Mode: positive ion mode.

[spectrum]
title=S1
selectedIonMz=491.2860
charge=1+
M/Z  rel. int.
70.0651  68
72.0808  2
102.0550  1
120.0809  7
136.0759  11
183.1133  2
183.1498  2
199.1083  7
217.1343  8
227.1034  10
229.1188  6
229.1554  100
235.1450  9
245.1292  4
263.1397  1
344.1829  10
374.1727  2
C25H39N4O6+; most likely C25H38N4O6 as [M+H]+. No structure assigned. Confidence 0.89. Elutes at 4.1 min.
Ranked candidates for C25H38N4O6 [M+H]+: tyrosyl-l-valyl-l-prolyl-l-leucine, CC(C)CC(NC(=O)C1CCCN1C(=O)C(NC(=O)C(N)Cc1ccc(O)cc1)C(C)C)C(=O)O: 18%; CCC(C)C(NC(=O)C1CCCN1C(=O)C(NC(=O)C(N)Cc1ccc(O)cc1)C(C)C)C(=O)O (in silico): 3%; none of these: 79%

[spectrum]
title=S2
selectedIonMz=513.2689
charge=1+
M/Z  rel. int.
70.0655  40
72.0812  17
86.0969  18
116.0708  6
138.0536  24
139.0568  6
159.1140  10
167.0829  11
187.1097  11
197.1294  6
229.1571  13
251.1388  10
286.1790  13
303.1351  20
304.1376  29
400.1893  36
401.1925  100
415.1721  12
C25H38N4NaO6+; most likely C25H38N4O6 as [M+Na]+. No structure assigned. This scan alone may not settle the call. Confidence 0.84. Elutes at 4.1 min.
Ranked candidates for C25H38N4O6 [M+Na]+: tyrosyl-l-valyl-l-prolyl-l-leucine, CC(C)CC(NC(=O)C1CCCN1C(=O)C(NC(=O)C(N)Cc1ccc(O)cc1)C(C)C)C(=O)O: 16%; none of these: 84%

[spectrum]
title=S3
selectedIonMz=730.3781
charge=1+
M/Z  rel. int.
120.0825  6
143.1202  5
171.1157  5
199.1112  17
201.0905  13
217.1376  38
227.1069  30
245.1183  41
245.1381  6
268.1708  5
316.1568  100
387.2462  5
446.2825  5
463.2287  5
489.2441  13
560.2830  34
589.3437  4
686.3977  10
Tentative composition C35H52N7O10+. This ion alone may not settle the call. Confidence 0.73. Elutes at 4.1 min.

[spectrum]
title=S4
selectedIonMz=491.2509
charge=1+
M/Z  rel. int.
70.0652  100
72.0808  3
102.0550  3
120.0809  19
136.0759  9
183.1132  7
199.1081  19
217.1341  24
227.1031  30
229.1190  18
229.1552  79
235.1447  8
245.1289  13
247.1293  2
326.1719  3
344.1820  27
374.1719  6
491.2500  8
C24H35N4O7+; most likely C24H34N4O7 as [M+H]+. No structure assigned. Likely class: Polypeptides. This scan alone may not settle the call. Confidence 0.90. Elutes at 4.1 min.
Ranked candidates for C24H34N4O7 [M+H]+: CC(C)C(NC(=O)C(CCC(=O)O)NC(=O)C1CCCN1C(=O)C(N)Cc1ccccc1)C(=O)O (in silico): 18%; none of these: 82%

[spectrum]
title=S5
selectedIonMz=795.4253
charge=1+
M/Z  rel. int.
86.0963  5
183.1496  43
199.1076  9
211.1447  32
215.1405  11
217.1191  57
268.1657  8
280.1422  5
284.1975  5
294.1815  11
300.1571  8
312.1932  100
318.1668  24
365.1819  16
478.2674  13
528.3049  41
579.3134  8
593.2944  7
Tentative composition C36H59N8O12+. This ion alone may not settle the call. Confidence 0.66. Elutes at 4.1 min.

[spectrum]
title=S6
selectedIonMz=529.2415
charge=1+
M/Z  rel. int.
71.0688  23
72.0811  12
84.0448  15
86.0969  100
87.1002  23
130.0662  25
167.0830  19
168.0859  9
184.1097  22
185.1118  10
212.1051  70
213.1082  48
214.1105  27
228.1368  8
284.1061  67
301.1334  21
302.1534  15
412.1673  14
C25H33N6O7+; most likely C25H32N6O7 as [M+H]+. No structure assigned. This scan alone may not settle the call. Confidence 0.86. Elutes at 4.1 min.

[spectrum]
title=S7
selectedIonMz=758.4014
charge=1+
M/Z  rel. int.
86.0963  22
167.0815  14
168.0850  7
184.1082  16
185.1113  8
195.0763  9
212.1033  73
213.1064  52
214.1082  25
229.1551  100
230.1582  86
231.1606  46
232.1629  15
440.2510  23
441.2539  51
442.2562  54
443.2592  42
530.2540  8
By mass alone: 167.0815 C8H11N2O2+, 86.0963 C5H12N+. Commonly read as 86.0963 (leucine or isoleucine immonium), though other structures fit. No formula scored well. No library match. Elutes at 4.1 min.

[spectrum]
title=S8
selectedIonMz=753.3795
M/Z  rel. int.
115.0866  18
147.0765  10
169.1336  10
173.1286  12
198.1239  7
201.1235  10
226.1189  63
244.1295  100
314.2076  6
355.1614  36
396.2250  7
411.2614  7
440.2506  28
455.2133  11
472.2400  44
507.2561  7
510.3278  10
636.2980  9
C33H53N8O12+; most likely C33H52N8O12 as [M+H]+. No structure assigned. Confidence 0.82. Elutes at 4.1 min.

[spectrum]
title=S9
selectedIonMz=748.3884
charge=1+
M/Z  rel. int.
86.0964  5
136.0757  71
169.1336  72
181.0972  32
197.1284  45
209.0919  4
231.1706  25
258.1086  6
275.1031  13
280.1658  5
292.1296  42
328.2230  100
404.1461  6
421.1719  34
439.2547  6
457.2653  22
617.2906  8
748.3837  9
[M+H]+ of C35H53N7O11; a weak lead is CC(C)CC(NC(=O)C(NC(=O)C1CCCN1C(=O)C(CCC(=O)O)NC(=O)C(CCC(N)=O)NC(=O)C(N)Cc1ccc(O)cc1)C(C)C)C(=O)O or something close to it. Likely class: Carboxylic acids and derivatives. Confidence 0.52. Elutes at 4.1 min.
Ranked candidates for C35H53N7O11 [M+H]+: CC(C)CC(NC(=O)C(NC(=O)C1CCCN1C(=O)C(CCC(=O)O)NC(=O)C(CCC(N)=O)NC(=O)C(N)Cc1ccc(O)cc1)C(C)C)C(=O)O: 37%; none of these: 63%

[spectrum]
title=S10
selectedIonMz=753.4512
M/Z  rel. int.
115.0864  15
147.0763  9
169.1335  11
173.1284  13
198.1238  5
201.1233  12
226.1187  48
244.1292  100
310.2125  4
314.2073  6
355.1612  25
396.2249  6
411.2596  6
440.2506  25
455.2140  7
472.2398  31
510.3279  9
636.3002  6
C35H61N8O10+; most likely C35H60N8O10 as [M+H]+. No structure assigned. Likely class: Polypeptides. This scan alone may not settle the call. Confidence 0.89. Elutes at 4.1 min.

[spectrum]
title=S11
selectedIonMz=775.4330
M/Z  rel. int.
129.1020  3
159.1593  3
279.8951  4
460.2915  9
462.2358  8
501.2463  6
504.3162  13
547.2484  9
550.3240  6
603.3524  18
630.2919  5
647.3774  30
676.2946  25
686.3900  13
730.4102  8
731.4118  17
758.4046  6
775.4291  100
Neutral losses: NH3 to 758.4046, CH3NO to 730.4102. Tentative composition C35H60N8NaO10+. Confidence 0.51. Elutes at 4.2 min.

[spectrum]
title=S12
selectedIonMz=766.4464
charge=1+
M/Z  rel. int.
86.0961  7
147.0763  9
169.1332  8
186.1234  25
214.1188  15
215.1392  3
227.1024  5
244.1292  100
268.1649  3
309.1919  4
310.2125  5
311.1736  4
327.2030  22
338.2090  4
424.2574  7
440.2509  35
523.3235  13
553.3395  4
Peaks explained: 244.1292 C10H18N3O4+, 214.1188 C9H16N3O3+, 186.1234 C8H16N3O2+. C35H60N9O10+; most likely C35H59N9O10 as [M+H]+. No structure assigned. Confidence 0.82. Elutes at 4.2 min.

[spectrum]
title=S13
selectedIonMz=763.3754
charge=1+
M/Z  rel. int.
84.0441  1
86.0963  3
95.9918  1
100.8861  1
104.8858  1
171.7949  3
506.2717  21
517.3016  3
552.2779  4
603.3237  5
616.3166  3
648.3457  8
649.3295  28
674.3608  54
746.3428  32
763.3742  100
Fragments: 648.3457 C32H47N7NaO6+, 86.0963 C5H12N+. C36H52N8NaO9+; most likely C36H52N8O9 as [M+Na]+. No structure assigned. Elutes at 4.2 min.

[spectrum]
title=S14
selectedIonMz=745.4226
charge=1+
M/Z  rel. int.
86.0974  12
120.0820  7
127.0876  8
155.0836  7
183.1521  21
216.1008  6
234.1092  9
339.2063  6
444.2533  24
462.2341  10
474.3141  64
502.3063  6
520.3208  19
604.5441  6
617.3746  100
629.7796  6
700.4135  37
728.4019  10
C34H58N8NaO9+; most likely C34H58N8O9 as [M+Na]+. No structure assigned. This ion alone may not settle the call. Confidence 0.88. Elutes at 4.2 min.

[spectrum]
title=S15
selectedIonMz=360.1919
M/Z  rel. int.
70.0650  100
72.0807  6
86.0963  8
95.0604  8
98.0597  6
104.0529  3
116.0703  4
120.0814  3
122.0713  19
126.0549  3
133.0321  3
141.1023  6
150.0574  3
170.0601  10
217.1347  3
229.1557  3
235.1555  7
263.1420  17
Tentative composition C19H26N3O4+. May be an in-source fragment. Confidence 0.87. Elutes at 4.2 min.

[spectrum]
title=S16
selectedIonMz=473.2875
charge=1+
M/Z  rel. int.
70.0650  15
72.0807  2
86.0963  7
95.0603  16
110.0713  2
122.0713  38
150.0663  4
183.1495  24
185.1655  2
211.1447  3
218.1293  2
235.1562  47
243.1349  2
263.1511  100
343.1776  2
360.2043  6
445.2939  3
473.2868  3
By mass alone: 122.0713 C6H8N3+, 95.0603 C5H7N2+, 70.0650 C4H8N+. Commonly read as 70.0650 (proline immonium), though other structures fit. Candidate ion formulas, none certain: C24H37N6O4+ (98% of fragment height). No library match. Elutes at 4.2 min.

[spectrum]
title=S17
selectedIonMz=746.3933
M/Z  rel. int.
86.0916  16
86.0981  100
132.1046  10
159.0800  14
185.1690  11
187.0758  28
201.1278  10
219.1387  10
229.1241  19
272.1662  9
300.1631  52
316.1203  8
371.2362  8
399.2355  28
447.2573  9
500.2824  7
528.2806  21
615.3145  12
C32H56N7O13+; most likely C32H55N7O13 as [M+H]+. No structure assigned. Likely class: Carboxylic acids and derivatives. This scan alone may not settle the call. Confidence 0.88. Elutes at 4.2 min.

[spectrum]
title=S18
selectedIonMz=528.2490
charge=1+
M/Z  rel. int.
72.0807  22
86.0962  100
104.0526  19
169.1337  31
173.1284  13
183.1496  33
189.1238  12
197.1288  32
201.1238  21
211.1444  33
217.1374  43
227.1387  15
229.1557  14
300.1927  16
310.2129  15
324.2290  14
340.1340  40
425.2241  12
By mass alone: 169.1337 C9H17N2O+, 86.0962 C5H12N+, 72.0807 C4H10N+. Commonly read as 86.0962 (leucine or isoleucine immonium), though other structures fit. No formula scored well. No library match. Elutes at 4.2 min.

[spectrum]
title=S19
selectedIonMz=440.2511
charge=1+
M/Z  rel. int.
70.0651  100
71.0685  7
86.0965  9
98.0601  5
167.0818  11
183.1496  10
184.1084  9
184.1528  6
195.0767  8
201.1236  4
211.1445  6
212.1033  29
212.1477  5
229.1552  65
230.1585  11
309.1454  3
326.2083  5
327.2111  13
C20H34N5O6+; most likely C20H33N5O6 as [M+H]+. No structure assigned. Likely class: Polypeptides. This scan alone may not settle the call. Confidence 0.92. Elutes at 4.2 min.

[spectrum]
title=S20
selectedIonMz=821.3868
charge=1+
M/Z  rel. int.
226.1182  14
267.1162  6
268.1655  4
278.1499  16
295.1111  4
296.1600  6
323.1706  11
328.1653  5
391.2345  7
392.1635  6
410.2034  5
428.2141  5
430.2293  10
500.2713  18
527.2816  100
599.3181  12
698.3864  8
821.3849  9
Tentative composition C37H57N8O11S+. This scan alone may not settle the call. Confidence 0.74. Elutes at 4.2 min.

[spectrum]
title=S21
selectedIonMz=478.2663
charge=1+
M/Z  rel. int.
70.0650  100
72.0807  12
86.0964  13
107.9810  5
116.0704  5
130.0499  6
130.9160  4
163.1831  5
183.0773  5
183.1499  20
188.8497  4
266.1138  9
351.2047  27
Tentative composition C23H36N5O6+. Confidence 0.51. Elutes at 4.3 min.

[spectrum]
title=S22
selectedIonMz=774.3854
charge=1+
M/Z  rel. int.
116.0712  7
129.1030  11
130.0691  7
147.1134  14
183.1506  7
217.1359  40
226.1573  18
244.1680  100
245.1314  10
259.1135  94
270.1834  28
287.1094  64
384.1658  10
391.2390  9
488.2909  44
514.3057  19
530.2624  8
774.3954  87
By mass alone: 116.0712 C5H10NO2+. No formula scored well. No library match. Elutes at 4.3 min.

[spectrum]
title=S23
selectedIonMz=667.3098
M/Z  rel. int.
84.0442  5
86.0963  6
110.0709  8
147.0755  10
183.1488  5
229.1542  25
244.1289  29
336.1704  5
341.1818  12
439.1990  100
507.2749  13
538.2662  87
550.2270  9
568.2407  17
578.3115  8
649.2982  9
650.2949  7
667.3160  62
Neutral losses: C5H7NO3 to 538.2662. By mass alone: 110.0709 C5H8N3+, 86.0963 C5H12N+. Candidate ion formulas, none certain: C33H43N6O9+ (96% of fragment height). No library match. Elutes at 4.3 min.

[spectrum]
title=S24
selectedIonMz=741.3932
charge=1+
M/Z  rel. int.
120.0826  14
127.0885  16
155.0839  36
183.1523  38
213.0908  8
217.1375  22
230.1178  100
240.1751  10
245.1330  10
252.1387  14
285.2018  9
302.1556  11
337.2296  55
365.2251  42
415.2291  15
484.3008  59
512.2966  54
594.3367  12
C36H53N8O9+; most likely C36H52N8O9 as [M+H]+. No structure assigned. Confidence 0.84. Elutes at 4.3 min.
Ranked candidates for C36H52N8O9 [M+H]+: CCC(C)C(NC(=O)C1CCCN1C(=O)CNC(=O)C1CCCN1C(=O)C(N)Cc1ccccc1)C(=O)N1CCCC1C(=O)NC(CC(N)=O)C(=O)O: 47%; none of these: 53%

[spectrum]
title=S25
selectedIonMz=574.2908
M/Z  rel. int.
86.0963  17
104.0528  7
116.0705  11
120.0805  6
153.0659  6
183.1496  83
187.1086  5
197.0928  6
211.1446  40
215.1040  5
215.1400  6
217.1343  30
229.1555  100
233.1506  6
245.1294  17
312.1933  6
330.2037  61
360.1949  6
By mass alone: 153.0659 C7H9N2O2+, 116.0705 C5H10NO2+, 86.0963 C5H12N+. Commonly read as 86.0963 (leucine or isoleucine immonium), though other structures fit. No formula scored well. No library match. Elutes at 4.3 min.

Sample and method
Organism: Escherichia coli
Acquired on: Orbitrap ID-X
Run details: medium: LB; method: Orbitrap ID-X LC-MS/MS; extract: methanol pellet extraction
Study: Non-targeted LC-MS/MS of culture extract of heterologous lasso peptide production strains
Accession: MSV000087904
